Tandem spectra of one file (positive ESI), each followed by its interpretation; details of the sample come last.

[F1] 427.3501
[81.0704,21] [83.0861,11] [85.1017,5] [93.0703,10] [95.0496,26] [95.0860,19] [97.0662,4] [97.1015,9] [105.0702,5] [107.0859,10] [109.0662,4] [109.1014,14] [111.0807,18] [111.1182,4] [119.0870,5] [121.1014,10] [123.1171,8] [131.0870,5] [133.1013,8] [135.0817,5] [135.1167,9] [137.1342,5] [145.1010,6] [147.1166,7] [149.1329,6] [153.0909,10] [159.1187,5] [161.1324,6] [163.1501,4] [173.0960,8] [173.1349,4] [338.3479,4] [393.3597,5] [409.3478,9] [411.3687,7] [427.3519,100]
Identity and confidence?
Fragments with one fitting formula: 161.1324 C12H17+, 149.1329 C11H17+, 147.1166 C11H15+, 145.1010 C11H13+, 135.1167 C10H15+, 123.1171 C9H15+, 111.0807 C7H11O+, 109.1014 C8H13+, 107.0859 C8H11+, 105.0702 C8H9+, 97.1015 C7H13+, 95.0860 C7H11+, 95.0496 C6H7O+, 93.0703 C7H9+, 85.1017 C6H13+, 83.0861 C6H11+, 81.0704 C6H9+. RT = 5.9 min

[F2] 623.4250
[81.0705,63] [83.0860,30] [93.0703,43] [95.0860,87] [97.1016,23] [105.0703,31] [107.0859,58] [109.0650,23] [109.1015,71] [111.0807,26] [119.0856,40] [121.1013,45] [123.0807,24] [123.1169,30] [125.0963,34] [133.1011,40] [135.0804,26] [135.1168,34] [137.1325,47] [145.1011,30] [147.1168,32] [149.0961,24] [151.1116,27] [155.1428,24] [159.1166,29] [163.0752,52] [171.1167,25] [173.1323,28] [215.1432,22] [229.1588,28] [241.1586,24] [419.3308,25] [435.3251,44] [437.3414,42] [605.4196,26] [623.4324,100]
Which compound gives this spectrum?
Fragments with one fitting formula: 173.1323 C13H17+, 171.1167 C13H15+, 159.1166 C12H15+, 147.1168 C11H15+, 145.1011 C11H13+, 137.1325 C10H17+, 135.1168 C10H15+, 123.1169 C9H15+, 119.0856 C9H11+, 111.0807 C7H11O+, 109.1015 C8H13+, 109.0650 C7H9O+, 107.0859 C8H11+, 105.0703 C8H9+, 97.1016 C7H13+, 95.0860 C7H11+, 93.0703 C7H9+, 83.0860 C6H11+, 81.0705 C6H9+. RT = 5.6 min

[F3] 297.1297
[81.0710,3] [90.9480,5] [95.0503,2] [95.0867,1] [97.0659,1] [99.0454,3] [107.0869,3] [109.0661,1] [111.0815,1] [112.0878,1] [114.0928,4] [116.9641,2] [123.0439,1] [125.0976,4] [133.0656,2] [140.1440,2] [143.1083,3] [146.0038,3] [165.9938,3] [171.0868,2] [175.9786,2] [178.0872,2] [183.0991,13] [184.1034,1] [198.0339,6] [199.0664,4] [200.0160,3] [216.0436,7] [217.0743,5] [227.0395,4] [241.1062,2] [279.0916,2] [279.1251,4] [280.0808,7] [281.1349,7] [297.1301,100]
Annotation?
No annotation. RT = 1.0 min

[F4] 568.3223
[86.0970,11] [C5H12N+] [95.0496,3] [104.1073,40] [C5H14NO+] [105.1103,2] [107.0857,3] [109.0650,3] [123.0434,2] [123.0809,2] [125.0000,5] [C2H6O4P+] [125.0961,3] [135.0801,2] [137.0596,4] [149.0965,2] [165.0902,2] [167.0701,5] [C9H11O3+] [181.0494,9] [C9H9O4+] [184.0733,100] [C5H15NO4P+] [185.0767,5] [251.1256,3] [550.3152,3] [551.3215,3] [568.3202,24] [precursor]
Best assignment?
Tentatively the lipid PC 18:1;O2 (C26H50NO10P, [M+H]+). RT = 3.4 min

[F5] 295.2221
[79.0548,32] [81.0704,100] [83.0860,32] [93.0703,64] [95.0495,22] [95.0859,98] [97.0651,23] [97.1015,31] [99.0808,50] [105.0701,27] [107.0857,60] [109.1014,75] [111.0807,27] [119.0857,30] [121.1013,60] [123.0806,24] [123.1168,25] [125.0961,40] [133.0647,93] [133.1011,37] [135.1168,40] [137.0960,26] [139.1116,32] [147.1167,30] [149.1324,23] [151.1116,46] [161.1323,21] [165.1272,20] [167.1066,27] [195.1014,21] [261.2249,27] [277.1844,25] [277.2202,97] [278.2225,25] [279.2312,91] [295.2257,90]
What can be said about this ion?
Fragments with one fitting formula: 149.1324 C11H17+, 147.1167 C11H15+, 135.1168 C10H15+, 123.1168 C9H15+, 119.0857 C9H11+, 109.1014 C8H13+, 107.0857 C8H11+, 105.0701 C8H9+, 97.1015 C7H13+, 95.0859 C7H11+, 95.0495 C6H7O+, 93.0703 C7H9+, 83.0860 C6H11+, 81.0704 C6H9+, 79.0548 C6H7+. RT = 4.9 min

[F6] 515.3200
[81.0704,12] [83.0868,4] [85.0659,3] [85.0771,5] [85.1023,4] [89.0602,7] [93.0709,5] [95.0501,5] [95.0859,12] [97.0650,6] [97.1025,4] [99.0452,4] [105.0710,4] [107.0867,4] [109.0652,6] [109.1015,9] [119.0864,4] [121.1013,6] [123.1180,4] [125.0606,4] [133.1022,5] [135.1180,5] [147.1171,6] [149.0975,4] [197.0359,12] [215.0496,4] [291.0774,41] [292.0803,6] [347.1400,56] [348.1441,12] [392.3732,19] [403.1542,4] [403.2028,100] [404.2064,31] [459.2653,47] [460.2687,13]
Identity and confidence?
Fragments with one fitting formula: 147.1171 C11H15+, 109.1015 C8H13+, 109.0652 C7H9O+, 97.0650 C6H9O+, 95.0859 C7H11+, 89.0602 C4H9O2+, 81.0704 C6H9+. RT = 6.0 min

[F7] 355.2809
[79.0548,1] [C6H7+] [81.0704,10] [C6H9+] [83.0861,5] [C6H11+] [93.0704,3] [C7H9+] [95.0860,10] [C7H11+] [97.0652,2] [C6H9O+] [97.1016,4] [C7H13+] [105.0702,1] [C8H9+] [107.0859,4] [C8H11+] [109.1014,8] [C8H13+] [111.0807,1] [C7H11O+] [111.1170,2] [C8H15+] [119.0857,2] [C9H11+] [121.1013,5] [123.1169,4] [C9H15+] [125.0962,1] [133.1012,3] [135.1169,3] [C10H15+] [137.1326,2] [C10H17+] [147.1168,2] [C11H15+] [149.1324,3] [C11H17+] [151.1479,1] [C11H19+] [161.1324,3] [C12H17+ (C7H23NaO4 lost)] [163.1479,2] [C12H19+ (C7H21NaO4 lost)] [175.1480,2] [C13H19+ (C6H21NaO4 lost)] [179.0701,3] [189.1635,1] [C14H21+ (C5H19NaO4 lost)] [207.0650,3] [245.2260,6] [C18H29+ (CH11NaO4 lost)] [246.2300,2] [263.2367,6] [C18H31O+ (CH9NaO3 lost)] [264.2402,1] [293.2113,2] [337.2733,4] [338.2754,1] [355.2815,100] [precursor]
Annotation?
Tentative composition C19H40NaO4+. A better scan would help confirm this. RT = 5.6 min

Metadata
Listed for the study as a whole: Homo sapiens, environmental samples
Mass spectrometer: Orbitrap (Q-Exactive)
Study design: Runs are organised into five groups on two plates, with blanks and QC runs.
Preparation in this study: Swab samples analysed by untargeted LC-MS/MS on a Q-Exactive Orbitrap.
Material: swab
Repository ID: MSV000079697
